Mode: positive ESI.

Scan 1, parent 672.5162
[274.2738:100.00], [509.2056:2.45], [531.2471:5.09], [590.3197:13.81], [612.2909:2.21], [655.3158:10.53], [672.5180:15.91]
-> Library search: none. Tentative formulas, best first: C41H70NO6+, score 0.11. Retention time: 1.2 min.

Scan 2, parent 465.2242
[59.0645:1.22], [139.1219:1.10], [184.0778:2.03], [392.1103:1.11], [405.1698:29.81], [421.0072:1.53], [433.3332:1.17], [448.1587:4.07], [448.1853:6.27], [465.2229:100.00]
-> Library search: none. Tentative formulas, best first: C21H38O9P+, score 0.23. Retention time: 1.4 min.

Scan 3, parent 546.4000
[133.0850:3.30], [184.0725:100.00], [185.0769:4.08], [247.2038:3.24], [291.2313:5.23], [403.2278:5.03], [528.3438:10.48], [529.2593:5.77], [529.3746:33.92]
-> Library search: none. Formula: undetermined. Losses from the precursor: NH3 to 529.3746. Retention time: 1.4 min.

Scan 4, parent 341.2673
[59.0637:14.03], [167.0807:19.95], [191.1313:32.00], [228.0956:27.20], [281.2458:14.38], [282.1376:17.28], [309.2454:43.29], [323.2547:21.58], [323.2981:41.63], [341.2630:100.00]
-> Ion formula probably C20H37O4+. Retention time: 1.5 min.

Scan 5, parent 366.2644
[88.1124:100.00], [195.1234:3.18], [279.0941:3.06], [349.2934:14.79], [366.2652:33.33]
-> Ion formula probably C21H36NO4+. Retention time: 1.5 min.
Peak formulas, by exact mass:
88.1124 C5H14N+
366.2652 C21H36NO4+ (precursor)
Chance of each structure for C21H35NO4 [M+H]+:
CCCCCCCCCCCCNC(Cc1ccc(O)c(O)c1)C(=O)O (0.07)
something else (0.93)

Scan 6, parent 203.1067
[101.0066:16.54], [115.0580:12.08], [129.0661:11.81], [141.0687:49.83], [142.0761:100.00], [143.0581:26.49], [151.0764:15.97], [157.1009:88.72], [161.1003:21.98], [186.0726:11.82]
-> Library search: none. Formula: undetermined. Losses from the precursor: CH2O2 to 157.1009. By mass alone: 157.1009 C12H13+, 151.0764 C9H11O2+. Retention time: 1.6 min.

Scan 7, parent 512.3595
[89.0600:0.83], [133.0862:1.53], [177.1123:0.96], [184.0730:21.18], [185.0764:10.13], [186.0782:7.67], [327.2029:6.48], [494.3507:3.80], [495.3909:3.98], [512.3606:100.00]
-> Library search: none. Formula: undetermined. Losses from the precursor: H2O to 494.3507. By mass alone: 133.0862 C6H13O3+. Retention time: 1.8 min.

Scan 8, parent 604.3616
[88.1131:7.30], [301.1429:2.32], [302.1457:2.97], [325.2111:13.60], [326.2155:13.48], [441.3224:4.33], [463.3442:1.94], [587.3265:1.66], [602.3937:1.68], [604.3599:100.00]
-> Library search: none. Tentative formulas, best first: C30H55NO9P+, score 0.24. Losses from the precursor: C2H8NO4P to 463.3442. By mass alone: 88.1131 C5H14N+. Retention time: 1.9 min.

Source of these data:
Method: positive mode
Run type: pooled QC
Title: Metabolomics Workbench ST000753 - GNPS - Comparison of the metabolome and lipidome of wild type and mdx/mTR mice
